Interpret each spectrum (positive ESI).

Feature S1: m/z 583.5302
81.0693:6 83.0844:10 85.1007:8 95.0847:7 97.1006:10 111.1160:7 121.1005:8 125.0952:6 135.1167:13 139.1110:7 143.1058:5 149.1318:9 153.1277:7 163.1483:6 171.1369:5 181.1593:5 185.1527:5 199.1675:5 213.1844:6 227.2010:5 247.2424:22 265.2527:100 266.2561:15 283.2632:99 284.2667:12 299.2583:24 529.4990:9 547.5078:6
Likely formula C36H70O5 ([M+H]+, ion C36H71O5+). RT 9.1 min.

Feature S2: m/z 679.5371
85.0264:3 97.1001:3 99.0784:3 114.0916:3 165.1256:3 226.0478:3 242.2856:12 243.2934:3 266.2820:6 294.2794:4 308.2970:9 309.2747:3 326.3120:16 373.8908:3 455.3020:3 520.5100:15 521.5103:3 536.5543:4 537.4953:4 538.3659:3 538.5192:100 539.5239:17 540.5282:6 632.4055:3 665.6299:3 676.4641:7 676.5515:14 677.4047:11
Ion formula C36H76N2O7P+; adduct and structure open. A better scan would help confirm this. RT 11.8 min.

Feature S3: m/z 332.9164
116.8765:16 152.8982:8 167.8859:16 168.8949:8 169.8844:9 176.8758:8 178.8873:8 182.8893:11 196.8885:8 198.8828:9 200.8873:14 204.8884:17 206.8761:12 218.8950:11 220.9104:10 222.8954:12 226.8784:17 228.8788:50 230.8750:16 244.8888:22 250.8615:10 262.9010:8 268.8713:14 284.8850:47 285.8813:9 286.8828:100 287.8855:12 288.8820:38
Likely inorganic or metal-containing ion. (p = 0.80). RT 10.1 min.

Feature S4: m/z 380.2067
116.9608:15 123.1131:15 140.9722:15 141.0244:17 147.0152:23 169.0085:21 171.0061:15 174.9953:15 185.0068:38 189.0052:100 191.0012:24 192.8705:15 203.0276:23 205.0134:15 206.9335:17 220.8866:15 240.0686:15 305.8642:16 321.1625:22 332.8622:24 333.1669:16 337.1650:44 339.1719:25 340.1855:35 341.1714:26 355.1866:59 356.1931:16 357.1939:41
Best ion formula, uncertain: C20H30NO6+. Some main peaks are unassigned, so the spectrum may be mixed. RT 12.5 min.

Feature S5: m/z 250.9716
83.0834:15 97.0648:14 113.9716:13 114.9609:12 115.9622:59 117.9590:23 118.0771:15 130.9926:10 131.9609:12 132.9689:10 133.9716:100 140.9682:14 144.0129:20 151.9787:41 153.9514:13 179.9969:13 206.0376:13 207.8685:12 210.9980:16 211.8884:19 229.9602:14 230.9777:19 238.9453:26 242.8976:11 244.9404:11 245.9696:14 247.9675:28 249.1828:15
Likely inorganic or metal-containing ion. (p = 0.65). RT 12.5 min.

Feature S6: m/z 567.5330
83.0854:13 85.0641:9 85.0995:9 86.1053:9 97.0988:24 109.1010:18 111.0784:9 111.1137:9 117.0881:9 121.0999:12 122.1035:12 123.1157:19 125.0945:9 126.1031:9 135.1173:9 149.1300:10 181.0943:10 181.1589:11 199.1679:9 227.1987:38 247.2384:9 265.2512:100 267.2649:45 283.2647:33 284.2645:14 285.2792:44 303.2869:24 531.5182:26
Best ion formula, uncertain: C36H71O4+. A better scan would help confirm this. RT 11.8 min.

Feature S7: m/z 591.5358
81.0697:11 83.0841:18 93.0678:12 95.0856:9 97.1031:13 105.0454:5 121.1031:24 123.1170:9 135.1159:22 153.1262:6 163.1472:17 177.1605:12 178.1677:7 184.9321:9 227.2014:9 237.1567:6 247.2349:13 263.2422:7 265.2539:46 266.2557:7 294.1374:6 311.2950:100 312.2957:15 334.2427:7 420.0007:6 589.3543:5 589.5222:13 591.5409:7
Ion formula C38H71O4+; adduct and structure open. A better scan would help confirm this. RT 11.9 min.

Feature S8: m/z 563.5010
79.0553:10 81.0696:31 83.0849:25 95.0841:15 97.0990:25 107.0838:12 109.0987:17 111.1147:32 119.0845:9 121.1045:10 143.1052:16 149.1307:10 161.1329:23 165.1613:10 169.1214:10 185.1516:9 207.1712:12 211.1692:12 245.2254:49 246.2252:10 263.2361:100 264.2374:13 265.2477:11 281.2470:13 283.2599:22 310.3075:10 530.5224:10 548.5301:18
By mass alone: 169.1214 C10H17O2+, 83.0849 C6H11+, 81.0696 C6H9+. RT 9.9 min.

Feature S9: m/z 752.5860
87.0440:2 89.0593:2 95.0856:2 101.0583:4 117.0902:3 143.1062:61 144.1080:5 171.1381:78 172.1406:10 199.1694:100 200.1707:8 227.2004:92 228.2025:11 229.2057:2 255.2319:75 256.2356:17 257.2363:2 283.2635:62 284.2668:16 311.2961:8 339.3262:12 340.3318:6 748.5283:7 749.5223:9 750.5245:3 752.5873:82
Likely formula C40H78O11 ([M+NH4]+, ion C40H82NO11+). Likely class: Glycerolipids. (p = 0.89). RT 8.0 min.
Peaks:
  143.1062: C8H15O2+
  171.1381: C10H19O2+
  199.1694: C12H23O2+
  227.2004: C14H27O2+
  752.5873: C40H82NO11+ (precursor)
Possible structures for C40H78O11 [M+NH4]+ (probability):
  CCCCCCCCCCCC(=O)OCCOCCOCCOCCOCCOCCOCCOCCOC(=O)CCCCCCCCCCC 0.51
  CCCCCCCCCCCCCC(=O)OCCOCCOCCOCCOCCOCCOCCOCCOC(=O)CCCCCCCCC (in silico) 0.06
  something else 0.43

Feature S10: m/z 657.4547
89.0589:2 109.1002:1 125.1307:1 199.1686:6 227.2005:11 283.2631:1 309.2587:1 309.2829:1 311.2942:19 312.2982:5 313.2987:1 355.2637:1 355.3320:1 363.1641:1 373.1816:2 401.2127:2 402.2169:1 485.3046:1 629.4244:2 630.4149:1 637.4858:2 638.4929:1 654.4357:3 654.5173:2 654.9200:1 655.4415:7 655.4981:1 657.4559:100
[M+Na]+ of C34H66O10; a weak lead is CCCCCCCCCCCCCCCCCC(=O)OCCOCCOCCOCCOCCOCCOCCOC(C)=O or something close to it. Likely class: Fatty Acyls. A better scan would help confirm this. (p = 0.62). RT 8.0 min.
Peaks:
  109.1002: C8H13+
  199.1686: C12H23O2+
  227.2005: C14H27O2+
  311.2942: C20H39O2+
  363.1641: C16H27O9+
  373.1816: C16H30NaO8+
  401.2127: C18H34NaO8+
  657.4559: C34H66NaO10+ (precursor)
Possible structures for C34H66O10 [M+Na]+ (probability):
  CCCCCCCCCCCCCCCCCC(=O)OCCOCCOCCOCCOCCOCCOCCOC(C)=O 0.62
  something else 0.38

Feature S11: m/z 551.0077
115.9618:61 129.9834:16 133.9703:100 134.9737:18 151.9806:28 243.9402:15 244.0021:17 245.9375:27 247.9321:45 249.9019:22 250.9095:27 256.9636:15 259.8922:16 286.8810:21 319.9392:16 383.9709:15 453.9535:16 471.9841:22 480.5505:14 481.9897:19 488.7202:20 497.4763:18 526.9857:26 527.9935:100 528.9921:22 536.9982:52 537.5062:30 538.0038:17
Likely inorganic or metal-containing ion. (p = 0.65). RT 10.2 min.

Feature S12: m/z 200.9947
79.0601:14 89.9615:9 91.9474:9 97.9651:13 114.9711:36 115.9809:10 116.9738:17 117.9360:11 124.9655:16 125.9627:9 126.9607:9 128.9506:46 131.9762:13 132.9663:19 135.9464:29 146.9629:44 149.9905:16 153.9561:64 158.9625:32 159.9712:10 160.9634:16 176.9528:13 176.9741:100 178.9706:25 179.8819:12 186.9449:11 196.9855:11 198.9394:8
Likely inorganic or metal-containing ion. (p = 0.80). RT 10.5 min.

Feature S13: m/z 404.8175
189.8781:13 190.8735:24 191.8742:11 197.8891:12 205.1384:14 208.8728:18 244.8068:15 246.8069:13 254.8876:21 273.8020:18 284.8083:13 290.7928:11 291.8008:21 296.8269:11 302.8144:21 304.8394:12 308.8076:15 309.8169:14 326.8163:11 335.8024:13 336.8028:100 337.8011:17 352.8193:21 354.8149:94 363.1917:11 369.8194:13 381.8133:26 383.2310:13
Likely inorganic or metal-containing ion. (p = 0.65). RT 10.5 min.

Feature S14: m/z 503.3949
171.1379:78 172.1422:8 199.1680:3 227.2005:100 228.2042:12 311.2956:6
[M+H]+ of C28H54O7; a weak lead is CCCCCCCCCCCC(=O)OCCOCCOCCOCCOC(=O)CCCCCCC or something close to it. (p = 0.67). RT 7.8 min.
Peaks:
  171.1379: C10H19O2+
  227.2005: C14H27O2+
Possible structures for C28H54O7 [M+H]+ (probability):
  CCCCCCCCCCCC(=O)OCCOCCOCCOCCOC(=O)CCCCCCC 0.67
  something else 0.33

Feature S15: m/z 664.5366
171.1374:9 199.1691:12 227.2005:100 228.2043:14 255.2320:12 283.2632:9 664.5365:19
[M+NH4]+ of C36H70O9; a weak lead is CCCCCCCCCCCCCCCC(=O)OCCOCCOCCOCCOCCOCCOC(=O)CCCCCCC or something close to it. (p = 0.52). RT 8.6 min.
Peaks:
  171.1374: C10H19O2+
  199.1691: C12H23O2+
  227.2005: C14H27O2+
  664.5365: C36H74NO9+ (precursor)
Possible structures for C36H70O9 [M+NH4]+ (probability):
  CCCCCCCCCCCCCCCC(=O)OCCOCCOCCOCCOCCOCCOC(=O)CCCCCCC 0.15
  CCCCCCCCCCCC(=O)OCCOCCOCCOCCOCCOCCOC(=O)CCCCCCCCCCC 0.15
  CCCCCCCCCCCCCC(=O)OCCOCCOCCOCCOCCOCCOC(=O)CCCCCCCCC (in silico) 0.04
  something else 0.66

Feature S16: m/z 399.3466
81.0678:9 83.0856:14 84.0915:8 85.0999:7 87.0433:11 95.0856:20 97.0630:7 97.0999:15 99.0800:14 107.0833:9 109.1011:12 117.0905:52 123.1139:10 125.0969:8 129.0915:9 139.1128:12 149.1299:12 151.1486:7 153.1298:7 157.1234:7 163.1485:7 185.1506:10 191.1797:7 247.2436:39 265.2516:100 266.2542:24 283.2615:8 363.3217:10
By mass alone: 117.0905 C6H13O2+, 109.1011 C8H13+, 99.0800 C6H11O+, 95.0856 C7H11+, 87.0433 C4H7O2+, 83.0856 C6H11+. RT 7.7 min.

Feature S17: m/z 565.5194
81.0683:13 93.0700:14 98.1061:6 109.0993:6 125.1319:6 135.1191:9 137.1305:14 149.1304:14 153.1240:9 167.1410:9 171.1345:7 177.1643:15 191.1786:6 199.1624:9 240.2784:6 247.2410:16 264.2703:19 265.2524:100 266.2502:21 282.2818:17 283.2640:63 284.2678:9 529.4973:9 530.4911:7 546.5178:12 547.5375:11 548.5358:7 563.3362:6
Ion formula C36H69O4+; adduct and structure open. RT 9.7 min.

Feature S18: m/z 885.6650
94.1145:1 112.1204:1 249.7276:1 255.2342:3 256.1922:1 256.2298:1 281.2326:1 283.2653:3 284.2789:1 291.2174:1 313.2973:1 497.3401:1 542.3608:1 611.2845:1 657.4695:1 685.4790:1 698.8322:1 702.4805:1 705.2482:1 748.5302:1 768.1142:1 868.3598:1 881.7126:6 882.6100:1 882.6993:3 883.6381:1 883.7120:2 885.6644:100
Best ion formula, uncertain: C48H94NaO12+. Another ion of the same compound would help confirm this. RT 9.8 min.

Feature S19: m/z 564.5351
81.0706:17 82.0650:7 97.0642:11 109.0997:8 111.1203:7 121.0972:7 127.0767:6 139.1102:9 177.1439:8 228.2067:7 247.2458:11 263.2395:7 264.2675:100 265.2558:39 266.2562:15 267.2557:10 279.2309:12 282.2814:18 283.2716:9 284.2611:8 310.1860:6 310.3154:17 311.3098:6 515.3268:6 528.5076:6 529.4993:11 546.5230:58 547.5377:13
Likely formula C36H69NO3 ([M+H]+, ion C36H70NO3+). Likely class: Sphingolipids. (p = 0.79). RT 9.6 min.
Peaks:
  82.0650: C5H8N+
  97.0642: C6H9O+
  264.2675: C18H34N+
  279.2309: C18H31O2+
  546.5230: C36H68NO2+ (H2O lost)

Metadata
Species: Homo sapiens
Mass spectrometer: maXis
Sample: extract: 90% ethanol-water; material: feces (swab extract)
Study: AMG Veg 500 09222016
MassIVE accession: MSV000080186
